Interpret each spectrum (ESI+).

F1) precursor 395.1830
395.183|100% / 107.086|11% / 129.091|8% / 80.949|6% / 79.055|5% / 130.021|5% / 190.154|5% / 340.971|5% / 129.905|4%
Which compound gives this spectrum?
Best ion formula, uncertain: C22H28NaO5+. Retention 59 s.

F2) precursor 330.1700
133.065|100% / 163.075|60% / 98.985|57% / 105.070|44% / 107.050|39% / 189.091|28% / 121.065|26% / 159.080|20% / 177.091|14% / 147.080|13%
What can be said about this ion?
[M+NH4]+ of C19H20O4; a weak lead is c1cc(OCC2CO2)ccc1Cc1ccc(OCC2CO2)cc1 or something close to it. Likely class: Benzene and substituted derivatives. Estimated probability 0.57. Retention 68 s.
Annotated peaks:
  105.070: C8H9+
  107.050: C7H7O+
  121.065: C8H9O+
  133.065: C9H9O+ (C10H15NO3 lost)
  147.080: C10H11O+ (C9H13NO3 lost)
  159.080: C11H11O+ (C8H13NO3 lost)
  163.075: C10H11O2+ (C9H13NO2 lost)
  177.091: C11H13O2+ (C8H11NO2 lost)
  189.091: C12H13O2+ (C7H11NO2 lost)
Candidates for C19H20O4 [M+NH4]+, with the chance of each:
  c1cc(OCC2CO2)ccc1Cc1ccc(OCC2CO2)cc1 (0.15)
  c1ccc(OCC2CO2)c(Cc2ccccc2OCC2CO2)c1 (0.12)
  c1ccc(OCC2CO2)c(Cc2ccc(OCC3CO3)cc2)c1 (0.07)
  not listed (0.66)

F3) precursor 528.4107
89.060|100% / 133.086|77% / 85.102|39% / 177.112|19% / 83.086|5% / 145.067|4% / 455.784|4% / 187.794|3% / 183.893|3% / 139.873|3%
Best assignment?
[M+NH4]+ of C26H54O9; a weak lead is CCCCCCCCCCOCCOCCOCCOCCOCCOCCOCCOCCO or something close to it. Likely class: Organooxygen compounds. Estimated probability 0.52. Retention 63 s.
Annotated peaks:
  83.086: C6H11+
  85.102: C6H13+
  89.060: C4H9O2+
  133.086: C6H13O3+
  177.112: C8H17O4+
Candidates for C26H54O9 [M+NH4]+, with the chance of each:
  CCCCCCCCCCOCCOCCOCCOCCOCCOCCOCCOCCO (0.47)
  CC(C)CCCCCCCOCCOCCOCCOCCOCCOCCOCCOCCO (0.08)
  CCCCCC(CCC)COCCOCCOCCOCCOCCOCCOCCOCCO (0.04)
  not listed (0.41)

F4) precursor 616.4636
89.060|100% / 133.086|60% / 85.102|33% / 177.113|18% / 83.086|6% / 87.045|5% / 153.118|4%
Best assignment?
[M+NH4]+ of C30H62O11; a weak lead is CCCCCCCCCCOCCOCCOCCOCCOCCOCCOCCOCCOCCOCCO or something close to it. Likely class: Organooxygen compounds. Estimated probability 0.52. Retention 3 s.
Annotated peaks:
  83.086: C6H11+
  85.102: C6H13+
  87.045: C4H7O2+
  89.060: C4H9O2+
  133.086: C6H13O3+
  177.113: C8H17O4+
Candidates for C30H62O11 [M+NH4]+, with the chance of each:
  CCCCCCCCCCOCCOCCOCCOCCOCCOCCOCCOCCOCCOCCO (0.37)
  not listed (0.63)

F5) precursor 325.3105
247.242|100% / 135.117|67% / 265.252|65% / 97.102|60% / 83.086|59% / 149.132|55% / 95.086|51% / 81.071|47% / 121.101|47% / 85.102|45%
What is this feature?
Ion formula C21H41O2+; adduct and structure open. Likely class: Fatty Acyls. Estimated probability 1.00. Retention 37 s.
Annotated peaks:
  81.071: C6H9+
  83.086: C6H11+
  85.102: C6H13+
  95.086: C7H11+
  97.102: C7H13+
  121.101: C9H13+
  135.117: C10H15+ (C11H26O2 lost)
  149.132: C11H17+ (C10H24O2 lost)

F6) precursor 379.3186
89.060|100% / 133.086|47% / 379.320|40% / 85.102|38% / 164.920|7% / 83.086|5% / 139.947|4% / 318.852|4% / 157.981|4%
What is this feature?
Best ion formula, uncertain: C22H44NaO3+. Estimated probability 0.59. Retention 6 s.
Annotated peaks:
  83.086: C6H11+
  85.102: C6H13+
  379.320: C22H44NaO3+ precursor

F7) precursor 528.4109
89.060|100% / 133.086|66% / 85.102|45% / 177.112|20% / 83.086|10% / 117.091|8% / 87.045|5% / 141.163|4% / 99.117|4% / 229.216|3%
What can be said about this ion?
[M+NH4]+ of C26H54O9; a weak lead is CCCCCCCCCCOCCOCCOCCOCCOCCOCCOCCOCCO or something close to it. Likely class: Organooxygen compounds. Estimated probability 0.70. Retention 2 s.
Annotated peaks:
  83.086: C6H11+
  85.102: C6H13+
  87.045: C4H7O2+
  89.060: C4H9O2+
  117.091: C6H13O2+
  133.086: C6H13O3+
  177.112: C8H17O4+
Candidates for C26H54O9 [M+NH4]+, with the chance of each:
  CCCCCCCCCCOCCOCCOCCOCCOCCOCCOCCOCCO (0.70)
  not listed (0.30)

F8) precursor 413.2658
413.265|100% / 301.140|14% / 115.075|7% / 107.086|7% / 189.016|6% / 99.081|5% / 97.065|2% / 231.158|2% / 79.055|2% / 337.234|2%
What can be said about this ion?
Small ions: 115.075 C6H11O2+, 107.086 C8H11+, 99.081 C6H11O+, 97.065 C6H9O+, 79.055 C6H7+. Retention 48 s.

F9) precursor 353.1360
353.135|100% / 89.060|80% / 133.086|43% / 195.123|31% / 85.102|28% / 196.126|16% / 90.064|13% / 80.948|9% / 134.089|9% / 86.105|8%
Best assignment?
Small ions: 89.060 C4H9O2+, 85.102 C6H13+. Retention 55 s.

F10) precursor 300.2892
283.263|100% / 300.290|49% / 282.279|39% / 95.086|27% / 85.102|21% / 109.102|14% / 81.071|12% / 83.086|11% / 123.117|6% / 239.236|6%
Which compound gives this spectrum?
Ion formula C18H38NO2+; adduct and structure open. Retention 42 s.

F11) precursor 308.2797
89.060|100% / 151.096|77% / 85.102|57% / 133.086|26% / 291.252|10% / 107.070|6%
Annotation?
[M+NH4]+ of C16H34O4; a weak lead is 2-[2-(2-decoxyethoxy)ethoxy]ethanol, CCCCCCCCCCOCCOCCOCCO or something close to it. Likely class: Organooxygen compounds. Estimated probability 0.52. Retention 21 s.
Annotated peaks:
  85.102: C6H13+
  107.070: C4H11O3+
  151.096: C6H15O4+ (C10H23N lost)
Candidates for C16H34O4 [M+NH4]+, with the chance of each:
  2-[2-(2-decoxyethoxy)ethoxy]ethanol, CCCCCCCCCCOCCOCCOCCO (0.34)
  2-[2-[2-(8-methylnonoxy)ethoxy]ethoxy]ethanol, CC(C)CCCCCCCOCCOCCOCCO (0.11)
  not listed (0.55)

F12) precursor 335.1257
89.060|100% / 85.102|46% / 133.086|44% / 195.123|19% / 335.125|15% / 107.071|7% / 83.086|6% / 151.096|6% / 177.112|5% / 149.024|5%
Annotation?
[M+Na]+ of C19H20O4; a weak lead is c1cc(OCC2CO2)ccc1Cc1ccc(OCC2CO2)cc1 or something close to it. This ion alone may not settle the call. Estimated probability 0.52. Retention 7 s.
Annotated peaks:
  83.086: C6H11+
  85.102: C6H13+
  107.071: C4H11O3+
  149.024: C8H5O3+ (C11H15NaO lost)
  335.125: C19H20NaO4+ precursor

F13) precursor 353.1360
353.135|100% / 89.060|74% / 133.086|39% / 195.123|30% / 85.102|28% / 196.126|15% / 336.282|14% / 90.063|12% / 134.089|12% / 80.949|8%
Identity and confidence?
Small ions: 133.086 C6H13O3+, 89.060 C4H9O2+, 85.102 C6H13+. Retention 23 s.

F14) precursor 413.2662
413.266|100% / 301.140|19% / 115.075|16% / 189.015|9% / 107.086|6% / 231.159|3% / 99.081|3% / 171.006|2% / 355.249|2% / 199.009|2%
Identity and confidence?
Ion formula C24H38NaO4+; adduct and structure open. Retention 66 s.

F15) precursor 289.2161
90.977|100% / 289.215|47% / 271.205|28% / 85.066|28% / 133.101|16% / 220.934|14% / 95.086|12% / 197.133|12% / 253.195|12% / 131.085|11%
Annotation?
Ion formula C19H29O2+; adduct and structure open. Retention 66 s.

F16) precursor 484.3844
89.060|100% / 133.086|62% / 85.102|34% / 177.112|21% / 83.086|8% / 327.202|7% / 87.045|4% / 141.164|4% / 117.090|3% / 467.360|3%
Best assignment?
[M+NH4]+ of C24H50O8; a weak lead is CCCCCCCCCCOCCOCCOCCOCCOCCOCCOCCO or something close to it. Likely class: Organooxygen compounds. Estimated probability 0.53. Retention 62 s.
Annotated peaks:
  83.086: C6H11+
  85.102: C6H13+
  87.045: C4H7O2+
  89.060: C4H9O2+
  133.086: C6H13O3+
  327.202: C14H31O8+ (C10H23N lost)
Candidates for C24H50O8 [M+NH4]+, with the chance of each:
  CCCCCCCCCCOCCOCCOCCOCCOCCOCCOCCO (0.53)
  not listed (0.47)

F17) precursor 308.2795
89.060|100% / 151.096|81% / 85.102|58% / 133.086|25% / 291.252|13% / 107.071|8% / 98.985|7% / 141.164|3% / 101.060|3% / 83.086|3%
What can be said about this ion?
[M+NH4]+ of C16H34O4; a weak lead is 2-[2-(2-decoxyethoxy)ethoxy]ethanol, CCCCCCCCCCOCCOCCOCCO or something close to it. Estimated probability 0.52. Retention 64 s.
Annotated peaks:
  85.102: C6H13+
  107.071: C4H11O3+
  151.096: C6H15O4+ (C10H23N lost)
Candidates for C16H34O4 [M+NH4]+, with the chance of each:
  2-[2-(2-decoxyethoxy)ethoxy]ethanol, CCCCCCCCCCOCCOCCOCCO (0.44)
  2-[2-[2-(8-methylnonoxy)ethoxy]ethoxy]ethanol, CC(C)CCCCCCCOCCOCCOCCO (0.11)
  not listed (0.45)

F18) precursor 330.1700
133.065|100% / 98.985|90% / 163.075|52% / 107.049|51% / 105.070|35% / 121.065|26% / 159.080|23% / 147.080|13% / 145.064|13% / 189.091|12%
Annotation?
[M+NH4]+ of C19H20O4; a weak lead is c1cc(OCC2CO2)ccc1Cc1ccc(OCC2CO2)cc1 or something close to it. Likely class: Benzene and substituted derivatives. Estimated probability 0.57. Retention 23 s.
Annotated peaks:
  105.070: C8H9+
  107.049: C7H7O+
  121.065: C8H9O+
  133.065: C9H9O+ (C10H15NO3 lost)
  159.080: C11H11O+ (C8H13NO3 lost)
  163.075: C10H11O2+ (C9H13NO2 lost)
Candidates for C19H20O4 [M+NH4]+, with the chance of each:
  c1cc(OCC2CO2)ccc1Cc1ccc(OCC2CO2)cc1 (0.15)
  c1ccc(OCC2CO2)c(Cc2ccccc2OCC2CO2)c1 (0.12)
  c1ccc(OCC2CO2)c(Cc2ccc(OCC3CO3)cc2)c1 (0.07)
  not listed (0.66)

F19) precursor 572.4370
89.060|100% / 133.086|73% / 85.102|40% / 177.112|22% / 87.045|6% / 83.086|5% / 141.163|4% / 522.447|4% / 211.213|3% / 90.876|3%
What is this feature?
[M+NH4]+ of C28H58O10; a weak lead is CCCCCCCCCCOCCOCCOCCOCCOCCOCCOCCOCCOCCO or something close to it. Likely class: Organooxygen compounds. Estimated probability 0.52. Retention 3 s.
Annotated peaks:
  83.086: C6H11+
  85.102: C6H13+
  87.045: C4H7O2+
  89.060: C4H9O2+
  133.086: C6H13O3+
Candidates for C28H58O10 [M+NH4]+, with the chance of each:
  CCCCCCCCCCOCCOCCOCCOCCOCCOCCOCCOCCOCCO (0.32)
  CC(C)CCCCCCCOCCOCCOCCOCCOCCOCCOCCOCCOCCO (0.04)
  not listed (0.64)

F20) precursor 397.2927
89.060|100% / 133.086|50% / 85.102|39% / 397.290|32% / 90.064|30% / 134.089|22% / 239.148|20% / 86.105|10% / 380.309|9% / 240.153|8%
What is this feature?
Small ions: 89.060 C4H9O2+, 85.102 C6H13+. Retention 11 s.

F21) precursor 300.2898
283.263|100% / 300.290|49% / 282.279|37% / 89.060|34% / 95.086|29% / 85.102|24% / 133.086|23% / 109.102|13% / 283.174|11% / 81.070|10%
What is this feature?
Ion formula C18H38NO2+; adduct and structure open. Retention 60 s.

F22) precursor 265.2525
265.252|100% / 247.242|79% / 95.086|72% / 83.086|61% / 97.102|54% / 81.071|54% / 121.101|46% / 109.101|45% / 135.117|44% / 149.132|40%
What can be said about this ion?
Ion formula C18H33O+; adduct and structure open. Estimated probability 1.00. Retention 64 s.
Annotated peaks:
  81.071: C6H9+ (C12H24O lost)
  83.086: C6H11+ (C12H22O lost)
  95.086: C7H11+ (C11H22O lost)
  97.102: C7H13+ (C11H20O lost)
  109.101: C8H13+ (C10H20O lost)
  121.101: C9H13+ (C9H20O lost)
  135.117: C10H15+ (C8H18O lost)
  149.132: C11H17+ (C7H16O lost)
  247.242: C18H31+ (H2O lost)
  265.252: C18H33O+ precursor

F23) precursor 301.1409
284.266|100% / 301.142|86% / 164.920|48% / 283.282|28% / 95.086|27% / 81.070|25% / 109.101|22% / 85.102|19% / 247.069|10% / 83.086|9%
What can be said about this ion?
Ion formula C16H22NaO4+; adduct and structure open. This ion alone may not settle the call. Retention 50 s.

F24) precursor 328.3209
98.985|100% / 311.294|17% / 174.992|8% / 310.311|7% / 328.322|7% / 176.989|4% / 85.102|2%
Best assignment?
Ion formula C20H42NO2+; adduct and structure open. Some main peaks are unassigned, so the spectrum may be mixed. Retention 63 s.

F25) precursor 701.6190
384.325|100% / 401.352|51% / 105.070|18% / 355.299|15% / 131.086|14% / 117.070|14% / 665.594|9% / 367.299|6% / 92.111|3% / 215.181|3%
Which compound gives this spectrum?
Best ion formula, uncertain: C44H81N2O4+. Estimated probability 0.67. Retention 60 s.
Annotated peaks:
  105.070: C8H9+
  117.070: C9H9+
  131.086: C10H11+
Candidates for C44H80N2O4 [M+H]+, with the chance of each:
  CCCCCCC(O)CCCCCCCCCCC(=O)NCc1cccc(CNC(=O)CCCCCCCCCCC(O)CCCCCC)c1 (0.33)
  not listed (0.67)

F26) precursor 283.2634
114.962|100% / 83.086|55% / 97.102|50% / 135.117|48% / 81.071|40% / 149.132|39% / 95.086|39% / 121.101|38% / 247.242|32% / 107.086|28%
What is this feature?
Ion formula C18H35O2+; adduct and structure open. Estimated probability 1.00. Retention 3 s.
Annotated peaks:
  81.071: C6H9+
  83.086: C6H11+
  95.086: C7H11+ (C11H24O2 lost)
  97.102: C7H13+ (C11H22O2 lost)
  107.086: C8H11+ (C10H24O2 lost)
  121.101: C9H13+ (C9H22O2 lost)
  135.117: C10H15+ (C8H20O2 lost)
  149.132: C11H17+ (C7H18O2 lost)

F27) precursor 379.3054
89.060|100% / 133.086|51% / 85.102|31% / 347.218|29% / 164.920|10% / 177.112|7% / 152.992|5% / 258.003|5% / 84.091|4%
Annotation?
[M+H]+ of C20H42O6; a weak lead is 2-[2-[2-[2-(2-decoxyethoxy)ethoxy]ethoxy]ethoxy]ethanol, CCCCCCCCCCOCCOCCOCCOCCOCCO or something close to it. Likely class: Organooxygen compounds. Estimated probability 0.51. Retention 64 s.
Annotated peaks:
  85.102: C6H13+
  89.060: C4H9O2+
  133.086: C6H13O3+
  177.112: C8H17O4+
Candidates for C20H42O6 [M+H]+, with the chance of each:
  2-[2-[2-[2-(2-decoxyethoxy)ethoxy]ethoxy]ethoxy]ethanol, CCCCCCCCCCOCCOCCOCCOCCOCCO (0.36)
  CCCCCCC(C)CCOCCOCCOCCOCCOCCO (0.06)
  not listed (0.58)

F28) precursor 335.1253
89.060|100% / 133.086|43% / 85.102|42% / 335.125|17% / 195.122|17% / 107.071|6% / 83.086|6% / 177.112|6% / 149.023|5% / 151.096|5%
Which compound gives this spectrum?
[M+Na]+ of C19H20O4; a weak lead is c1cc(OCC2CO2)ccc1Cc1ccc(OCC2CO2)cc1 or something close to it. Likely class: Benzene and substituted derivatives. This ion alone may not settle the call. Estimated probability 0.53. Retention 53 s.
Annotated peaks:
  83.086: C6H11+
  85.102: C6H13+
  107.071: C4H11O3+
  149.023: C8H5O3+ (C11H15NaO lost)
  335.125: C19H20NaO4+ precursor

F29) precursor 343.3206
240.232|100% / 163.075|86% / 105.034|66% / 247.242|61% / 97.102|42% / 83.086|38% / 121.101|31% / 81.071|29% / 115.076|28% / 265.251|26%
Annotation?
Likely formula C21H42O3 ([M+H]+, ion C21H43O3+). Estimated probability 0.98. Retention 57 s.
Annotated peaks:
  81.071: C6H9+
  83.086: C6H11+
  97.102: C7H13+
  115.076: C6H11O2+
  121.101: C9H13+

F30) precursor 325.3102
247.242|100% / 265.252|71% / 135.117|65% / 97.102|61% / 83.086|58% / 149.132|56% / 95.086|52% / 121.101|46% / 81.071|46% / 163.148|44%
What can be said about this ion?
Small ions: 121.101 C9H13+, 97.102 C7H13+, 95.086 C7H11+, 83.086 C6H11+, 81.071 C6H9+. Retention 18 s.

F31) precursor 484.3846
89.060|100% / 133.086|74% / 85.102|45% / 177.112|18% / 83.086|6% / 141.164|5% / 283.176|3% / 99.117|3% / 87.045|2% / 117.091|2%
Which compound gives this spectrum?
[M+NH4]+ of C24H50O8; a weak lead is CCCCCCCCCCOCCOCCOCCOCCOCCOCCOCCO or something close to it. Likely class: Organooxygen compounds. Estimated probability 0.53. Retention 1 s.
Annotated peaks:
  83.086: C6H11+
  85.102: C6H13+
  89.060: C4H9O2+
  133.086: C6H13O3+
  141.164: C10H21+
  177.112: C8H17O4+
Candidates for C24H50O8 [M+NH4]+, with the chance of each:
  CCCCCCCCCCOCCOCCOCCOCCOCCOCCOCCO (0.53)
  not listed (0.47)

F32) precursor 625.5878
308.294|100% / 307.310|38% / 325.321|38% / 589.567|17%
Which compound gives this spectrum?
Ion formula C38H77N2O4+; adduct and structure open. Retention 60 s.

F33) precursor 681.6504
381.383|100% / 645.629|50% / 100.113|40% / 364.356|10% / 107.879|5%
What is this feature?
Best ion formula, uncertain: C42H85N2O4+. Retention 65 s.

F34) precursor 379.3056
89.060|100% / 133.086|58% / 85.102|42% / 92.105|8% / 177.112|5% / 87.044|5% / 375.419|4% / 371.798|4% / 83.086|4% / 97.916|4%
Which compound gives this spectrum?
[M+H]+ of C20H42O6; a weak lead is 2-[2-[2-[2-(2-decoxyethoxy)ethoxy]ethoxy]ethoxy]ethanol, CCCCCCCCCCOCCOCCOCCOCCOCCO or something close to it. Likely class: Organooxygen compounds. Estimated probability 0.51. Retention 3 s.
Annotated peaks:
  85.102: C6H13+
  87.044: C4H7O2+
  89.060: C4H9O2+
  133.086: C6H13O3+
  177.112: C8H17O4+
Candidates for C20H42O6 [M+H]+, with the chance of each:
  2-[2-[2-[2-(2-decoxyethoxy)ethoxy]ethoxy]ethoxy]ethanol, CCCCCCCCCCOCCOCCOCCOCCOCCO (0.37)
  CCCCCCC(C)CCOCCOCCOCCOCCOCCO (0.06)
  not listed (0.57)

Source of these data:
Organism or sample type: Homo sapiens
MS platform: Exactive (Thermo Scientific)
Strain: HepG2
Treatment: untreated control
Material: hepatoma cells
Extract: chloroform/methanol
Data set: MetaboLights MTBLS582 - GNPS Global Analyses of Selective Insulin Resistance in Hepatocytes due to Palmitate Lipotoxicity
Tags: Homo sapiens
